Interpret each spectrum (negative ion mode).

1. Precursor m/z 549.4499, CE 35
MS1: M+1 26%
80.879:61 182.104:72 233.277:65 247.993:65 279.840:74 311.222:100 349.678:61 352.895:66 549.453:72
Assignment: Composition C34H61O5-; not identified further. This scan alone may not settle the call. Much of the strong signal is not assigned to this ion. Observed at 5.1 min.

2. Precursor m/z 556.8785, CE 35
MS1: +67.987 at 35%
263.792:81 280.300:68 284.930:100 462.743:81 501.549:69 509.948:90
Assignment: Reads as inorganic or metal-containing ion. Observed at 5.1 min.

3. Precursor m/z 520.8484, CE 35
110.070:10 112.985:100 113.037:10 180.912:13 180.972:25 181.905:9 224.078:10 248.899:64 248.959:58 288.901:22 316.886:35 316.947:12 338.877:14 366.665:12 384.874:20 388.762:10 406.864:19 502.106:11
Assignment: Reads as inorganic or metal-containing ion. The spectrum may be mixed. Observed at 5.1 min.

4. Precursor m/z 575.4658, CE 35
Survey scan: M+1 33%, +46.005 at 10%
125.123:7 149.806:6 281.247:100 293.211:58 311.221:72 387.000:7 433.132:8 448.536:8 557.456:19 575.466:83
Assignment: Tentative composition C36H63O5-. Likely class: Fatty Acyls. Observed at 5.1 min.
Peak formulas, by exact mass: 281.247 C18H33O2- | 293.211 C18H29O3- | 311.221 C18H31O4- | 557.456 C36H61O4- (loss of H2O) | 575.466 precursor

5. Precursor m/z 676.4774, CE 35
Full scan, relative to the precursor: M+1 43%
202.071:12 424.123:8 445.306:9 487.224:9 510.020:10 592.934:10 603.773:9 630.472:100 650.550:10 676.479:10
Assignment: Tentative composition C39H66NO8-. Observed at 5.1 min.
Peak formulas, by exact mass: 202.071 C8H12NO5- | 630.472 C38H64NO6- (loss of CH2O2) | 676.479 precursor

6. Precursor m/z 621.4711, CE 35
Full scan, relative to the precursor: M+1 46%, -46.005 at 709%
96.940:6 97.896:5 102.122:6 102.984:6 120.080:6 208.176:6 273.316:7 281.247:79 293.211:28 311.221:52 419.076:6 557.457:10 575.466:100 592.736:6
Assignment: Tentative composition C37H65O7-. Observed at 5.1 min.
Peak formulas, by exact mass: 281.247 C18H33O2- | 293.211 C18H29O3- | 311.221 C18H31O4- | 557.457 C36H61O4- (loss of CH2O2 + H2O) | 575.466 C36H63O5- (loss of CH2O2)

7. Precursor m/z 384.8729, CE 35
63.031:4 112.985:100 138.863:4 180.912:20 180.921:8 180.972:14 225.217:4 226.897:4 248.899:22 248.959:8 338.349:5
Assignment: Reads as inorganic or metal-containing ion. The spectrum may be mixed. Observed at 5.1 min.

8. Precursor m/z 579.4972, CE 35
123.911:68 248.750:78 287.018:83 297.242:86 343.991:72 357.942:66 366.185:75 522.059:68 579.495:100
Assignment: Composition C36H67O5-; not identified further. This scan alone may not settle the call. Much of the strong signal is not assigned to this ion. The spectrum may be mixed. Observed at 5.2 min.

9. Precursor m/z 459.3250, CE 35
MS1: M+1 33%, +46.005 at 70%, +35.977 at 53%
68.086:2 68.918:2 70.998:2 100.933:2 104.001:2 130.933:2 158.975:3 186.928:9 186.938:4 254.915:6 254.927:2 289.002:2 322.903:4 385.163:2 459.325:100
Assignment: Composition C32H43O2-; not identified further. This ion alone may not settle the call. Observed at 5.3 min.

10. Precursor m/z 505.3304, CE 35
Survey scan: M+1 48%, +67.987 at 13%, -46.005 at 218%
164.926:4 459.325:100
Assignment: Tentative composition C33H45O4-. Observed at 5.3 min.
Peak formulas, by exact mass: 459.325 C32H43O2- (loss of CH2O2)

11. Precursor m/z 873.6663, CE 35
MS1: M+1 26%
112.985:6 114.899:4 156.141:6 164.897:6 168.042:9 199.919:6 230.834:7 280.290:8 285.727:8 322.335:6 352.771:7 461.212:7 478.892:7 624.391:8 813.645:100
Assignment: Likely the lipid SM 42:2;O3 (C47H93N2O7P, [M+HCOO]-). This scan alone may not settle the call. Observed at 5.3 min.
Peak formulas, by exact mass: 168.042 C4H11NO4P- | 813.645 C46H90N2O7P- (loss of C2H4O2)

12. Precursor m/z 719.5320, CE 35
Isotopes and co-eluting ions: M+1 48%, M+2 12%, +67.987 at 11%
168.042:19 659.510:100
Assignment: Tentative composition C38H76N2O8P-. Observed at 5.3 min.
Peak formulas, by exact mass: 168.042 C4H11NO4P- | 659.510 C36H72N2O6P- (loss of C2H4O2)

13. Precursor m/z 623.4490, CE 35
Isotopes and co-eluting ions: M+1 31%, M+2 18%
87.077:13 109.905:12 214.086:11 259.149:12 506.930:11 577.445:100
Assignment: Tentative composition C36H63O8-. This ion alone may not settle the call. Observed at 5.4 min.
Peak formulas, by exact mass: 259.149 C20H19- | 577.445 C35H61O6- (loss of CH2O2)

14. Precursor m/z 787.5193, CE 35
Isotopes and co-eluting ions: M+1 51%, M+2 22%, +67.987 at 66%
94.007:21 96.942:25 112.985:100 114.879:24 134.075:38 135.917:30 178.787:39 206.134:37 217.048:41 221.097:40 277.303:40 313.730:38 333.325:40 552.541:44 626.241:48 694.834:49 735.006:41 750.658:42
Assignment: Tentative composition C39H77N2NaO10P-. This ion alone may not settle the call. Much of the strong signal is not assigned to this ion. Observed at 5.4 min.

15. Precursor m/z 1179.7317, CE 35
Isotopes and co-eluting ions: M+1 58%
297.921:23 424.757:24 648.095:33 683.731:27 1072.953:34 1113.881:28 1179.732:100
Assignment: Tentative composition C59H107N2O21-. This scan alone may not settle the call. Much of the strong signal is not assigned to this ion. Observed at 5.4 min.

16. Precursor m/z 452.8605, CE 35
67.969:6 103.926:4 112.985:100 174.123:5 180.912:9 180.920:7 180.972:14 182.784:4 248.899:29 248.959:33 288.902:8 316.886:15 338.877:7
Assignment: Reads as inorganic or metal-containing ion. The spectrum may be mixed. Observed at 5.4 min.

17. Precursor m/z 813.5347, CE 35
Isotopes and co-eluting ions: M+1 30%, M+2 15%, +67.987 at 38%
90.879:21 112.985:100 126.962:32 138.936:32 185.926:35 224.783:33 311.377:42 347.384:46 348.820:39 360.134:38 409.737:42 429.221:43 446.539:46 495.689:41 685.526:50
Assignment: Composition C41H79N2NaO10P-; not identified further. This ion alone may not settle the call. Much of the strong signal is not assigned to this ion. Observed at 5.4 min.

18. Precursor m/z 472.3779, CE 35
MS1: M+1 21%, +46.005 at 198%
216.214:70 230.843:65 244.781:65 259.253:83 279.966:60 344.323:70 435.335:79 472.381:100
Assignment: Tentative composition C30H50NO3-. This ion alone may not settle the call. Much of the strong signal is not assigned to this ion. Observed at 5.5 min.

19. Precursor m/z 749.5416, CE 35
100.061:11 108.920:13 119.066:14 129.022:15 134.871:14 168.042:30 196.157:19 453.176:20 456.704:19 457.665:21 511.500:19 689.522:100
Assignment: Tentatively the lipid SM 32:1;O3 (C37H75N2O7P, [M+CH3COO]-). This scan alone may not settle the call. Observed at 5.5 min.
Peak formulas, by exact mass: 168.042 C4H11NO4P- | 689.522 C37H74N2O7P- (loss of C2H4O2)

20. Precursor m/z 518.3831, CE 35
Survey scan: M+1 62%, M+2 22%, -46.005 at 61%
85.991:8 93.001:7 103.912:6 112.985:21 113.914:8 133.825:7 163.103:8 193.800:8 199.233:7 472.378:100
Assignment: Tentative composition C31H52NO5-. This scan alone may not settle the call. Observed at 5.5 min.
Peak formulas, by exact mass: 472.378 C30H50NO3- (loss of CH2O2)

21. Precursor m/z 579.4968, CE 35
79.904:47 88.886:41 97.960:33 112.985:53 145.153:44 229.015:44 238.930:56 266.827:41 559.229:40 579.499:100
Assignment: Composition C36H67O5-; not identified further. This scan alone may not settle the call. Much of the strong signal is not assigned to this ion. The spectrum may be mixed. Observed at 5.6 min.

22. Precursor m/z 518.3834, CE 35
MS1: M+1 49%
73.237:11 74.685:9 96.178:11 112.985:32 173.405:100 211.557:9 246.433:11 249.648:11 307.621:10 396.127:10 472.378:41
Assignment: Tentative composition C31H52NO5-. Much of the strong signal is not assigned to this ion. Observed at 5.6 min.

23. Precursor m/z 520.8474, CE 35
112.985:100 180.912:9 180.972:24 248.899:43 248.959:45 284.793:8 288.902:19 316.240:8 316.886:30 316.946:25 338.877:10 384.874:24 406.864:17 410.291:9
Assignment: Reads as inorganic or metal-containing ion. The spectrum may be mixed. Observed at 5.6 min.

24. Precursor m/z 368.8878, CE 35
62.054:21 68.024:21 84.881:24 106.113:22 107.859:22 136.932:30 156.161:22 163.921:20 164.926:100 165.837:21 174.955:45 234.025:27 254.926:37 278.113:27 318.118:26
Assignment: Reads as inorganic or metal-containing ion. This scan alone may not settle the call. The spectrum may be mixed. Observed at 5.6 min.

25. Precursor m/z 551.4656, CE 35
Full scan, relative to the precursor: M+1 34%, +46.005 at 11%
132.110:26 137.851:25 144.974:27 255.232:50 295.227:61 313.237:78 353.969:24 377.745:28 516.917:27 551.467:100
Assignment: Tentative composition C34H63O5-. Observed at 5.6 min.
Peak formulas, by exact mass: 255.232 C16H31O2- | 295.227 C18H31O3- | 313.237 C18H33O4- | 551.467 precursor

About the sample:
Organism or sample type: Homo sapiens
MS platform: Obitrap ID-X Tribrid
This injection: clinical group: deceased body donor; time: 790 days post-mortem; decomposition stage: Skeletonised; material: tibial bone; method: HILIC, negative ESI, metabolomics
Project: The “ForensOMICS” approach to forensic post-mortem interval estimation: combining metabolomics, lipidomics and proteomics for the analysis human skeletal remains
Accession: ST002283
